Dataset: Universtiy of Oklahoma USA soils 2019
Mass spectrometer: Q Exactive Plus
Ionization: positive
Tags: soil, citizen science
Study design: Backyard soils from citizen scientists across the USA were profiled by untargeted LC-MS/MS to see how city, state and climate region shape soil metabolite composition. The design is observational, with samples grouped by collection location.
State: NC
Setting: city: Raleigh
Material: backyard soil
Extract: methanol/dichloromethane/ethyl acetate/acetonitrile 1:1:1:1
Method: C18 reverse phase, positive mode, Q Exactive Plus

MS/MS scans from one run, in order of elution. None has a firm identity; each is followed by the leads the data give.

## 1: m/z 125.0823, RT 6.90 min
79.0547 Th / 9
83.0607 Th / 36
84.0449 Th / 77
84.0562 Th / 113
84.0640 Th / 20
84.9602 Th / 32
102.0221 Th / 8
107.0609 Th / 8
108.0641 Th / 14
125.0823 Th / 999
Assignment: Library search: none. Formula: undetermined. Low-mass fragments fit 84.0449 C4H6NO+, 83.0607 C4H7N2+, 79.0547 C6H7+. Commonly read as 84.0449 (glutamate or glutamine fragment), though other structures fit.

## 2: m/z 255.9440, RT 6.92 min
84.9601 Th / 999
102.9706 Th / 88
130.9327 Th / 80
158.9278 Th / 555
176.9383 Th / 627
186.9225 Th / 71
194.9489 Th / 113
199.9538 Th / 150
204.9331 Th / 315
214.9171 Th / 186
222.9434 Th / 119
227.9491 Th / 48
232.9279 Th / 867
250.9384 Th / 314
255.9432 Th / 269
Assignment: Reads as inorganic or metal-containing ion. (p = 0.80)

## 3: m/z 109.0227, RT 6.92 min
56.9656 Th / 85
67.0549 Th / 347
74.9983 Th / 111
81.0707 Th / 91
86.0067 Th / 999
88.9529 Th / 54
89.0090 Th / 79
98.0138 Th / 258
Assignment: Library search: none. Formula: undetermined.

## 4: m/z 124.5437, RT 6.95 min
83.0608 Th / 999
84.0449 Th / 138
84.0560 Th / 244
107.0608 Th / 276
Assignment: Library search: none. Formula: undetermined.

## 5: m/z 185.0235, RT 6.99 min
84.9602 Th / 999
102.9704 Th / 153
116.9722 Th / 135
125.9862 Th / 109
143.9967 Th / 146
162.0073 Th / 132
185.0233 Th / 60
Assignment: Probably not a sample metabolite as such: calcium adduct ion, CaC5H9N2O3+. (p = 0.93)

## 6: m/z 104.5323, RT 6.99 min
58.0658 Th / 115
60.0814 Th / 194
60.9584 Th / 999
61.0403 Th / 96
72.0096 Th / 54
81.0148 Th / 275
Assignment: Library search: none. Formula: undetermined.

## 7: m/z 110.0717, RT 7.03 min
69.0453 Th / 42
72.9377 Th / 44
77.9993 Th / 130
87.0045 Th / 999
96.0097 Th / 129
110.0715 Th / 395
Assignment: Best ion formula, uncertain: C5H8N3+. This scan alone may not settle the call. Much of the strong signal is not assigned to this ion.

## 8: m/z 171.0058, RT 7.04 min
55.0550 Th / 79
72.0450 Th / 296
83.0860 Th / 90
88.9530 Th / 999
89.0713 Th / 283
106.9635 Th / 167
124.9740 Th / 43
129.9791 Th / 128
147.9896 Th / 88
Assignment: Ion formula C8H4NaO3+; adduct and structure open. This ion alone may not settle the call. Much of the strong signal is not assigned to this ion.

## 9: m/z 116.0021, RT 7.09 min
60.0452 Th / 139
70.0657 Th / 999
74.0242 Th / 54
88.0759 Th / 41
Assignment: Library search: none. Formula: undetermined.

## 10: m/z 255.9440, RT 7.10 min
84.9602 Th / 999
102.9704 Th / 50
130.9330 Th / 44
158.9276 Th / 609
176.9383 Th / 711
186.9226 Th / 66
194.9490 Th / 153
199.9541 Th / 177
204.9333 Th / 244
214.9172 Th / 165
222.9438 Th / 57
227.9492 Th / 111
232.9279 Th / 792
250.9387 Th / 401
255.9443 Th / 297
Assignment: Reads as inorganic or metal-containing ion. (p = 0.80)

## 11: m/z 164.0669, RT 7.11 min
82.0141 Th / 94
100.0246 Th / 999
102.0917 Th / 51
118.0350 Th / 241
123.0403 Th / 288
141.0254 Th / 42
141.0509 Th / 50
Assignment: Probably not a sample metabolite as such: magnesium adduct ion, MgC6H10N3O+. (p = 0.56)

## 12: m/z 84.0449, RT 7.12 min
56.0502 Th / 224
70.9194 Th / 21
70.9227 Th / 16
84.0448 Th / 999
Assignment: Ion formula C4H6NO+; adduct and structure open. This scan alone may not settle the call. (p = 0.96).
Peak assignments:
  84.0448 = C4H6NO+ (precursor)
  56.0502 = C3H6N+

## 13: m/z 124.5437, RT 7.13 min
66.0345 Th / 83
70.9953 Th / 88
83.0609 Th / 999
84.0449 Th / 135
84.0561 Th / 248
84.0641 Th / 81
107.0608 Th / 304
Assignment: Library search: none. Formula: undetermined.

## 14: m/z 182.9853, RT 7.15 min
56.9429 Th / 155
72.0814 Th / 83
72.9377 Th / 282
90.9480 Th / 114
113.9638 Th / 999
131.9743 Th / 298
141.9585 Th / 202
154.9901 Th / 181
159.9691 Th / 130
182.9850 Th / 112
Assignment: Reads as inorganic or metal-containing ion. (p = 0.80)

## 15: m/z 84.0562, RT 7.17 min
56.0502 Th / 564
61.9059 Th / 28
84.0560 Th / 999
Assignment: Best ion formula, uncertain: C3H6N3+. This scan alone may not settle the call.

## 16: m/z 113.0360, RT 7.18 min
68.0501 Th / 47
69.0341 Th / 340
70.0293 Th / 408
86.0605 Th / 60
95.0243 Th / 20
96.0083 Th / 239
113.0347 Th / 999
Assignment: Tentatively Uracil, O=c1cc[nH]c(=O)[nH]1 (C4H4N2O2, [M+H]+). (p = 0.52).
Peak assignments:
  113.0347 = C4H5N2O2+ (precursor)
  96.0083 = C4H2NO2+
  95.0243 = C4H3N2O+
  70.0293 = C3H4NO+
Ranked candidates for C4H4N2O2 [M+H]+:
  Uracil, O=c1cc[nH]c(=O)[nH]1, p=0.52
  other, p=0.48
